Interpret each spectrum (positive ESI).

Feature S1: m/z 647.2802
70.065 26
81.033 46 C5H5O+
86.097 39
89.038 74 C7H5+
91.054 116 C7H7+
109.028 28
117.033 278 C8H5O+
119.049 224 C8H7O+
135.044 29
145.028 863 C9H5O2+
146.032 28
146.060 110 C9H8NO+
147.044 252 C9H7O2+
149.060 100 C9H9O2+
162.055 93 C9H8NO2+
175.039 358 C10H7O3+
177.054 1000 C10H9O3+
178.058 42
207.065 535 C11H11O4+
208.069 20
279.170 219 C15H23N2O3+
351.106 31
369.117 23
369.181 22
647.281 219 precursor
ID: Ion C32H43N2O12+, likely [M+H]+ of C32H42N2O12; structure open. Collision energy 27.5.

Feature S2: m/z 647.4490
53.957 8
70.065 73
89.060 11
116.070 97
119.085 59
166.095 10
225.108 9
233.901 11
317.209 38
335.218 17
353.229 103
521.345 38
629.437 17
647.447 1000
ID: Losses from the precursor: H2O to 629.437. Small ions: 119.085 C9H11+, 116.070 C5H10NO2+, 89.060 C4H9O2+, 70.065 C4H8N+. Often a marker: 70.065 (proline immonium); isomers are possible. Collision energy 27.5.

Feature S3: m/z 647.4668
57.070 131 C4H9+
91.054 29
93.070 22
105.070 121 C8H9+
119.085 182 C9H11+
121.065 58 C8H9O+
121.101 321 C9H13+
133.101 221 C10H13+
147.117 254 C11H15+
175.112 165 C12H15O+
283.169 1000 C19H23O2+
339.231 443 C23H31O2+
647.469 31 precursor
ID: Best ion formula, uncertain: C42H63O5+. Collision energy 27.5.

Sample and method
Study organism: Zea mays
Mass spectrometer: Q Exactive
Project: Reference metabolome of Zea mays, several tissues, redundant spectra removed
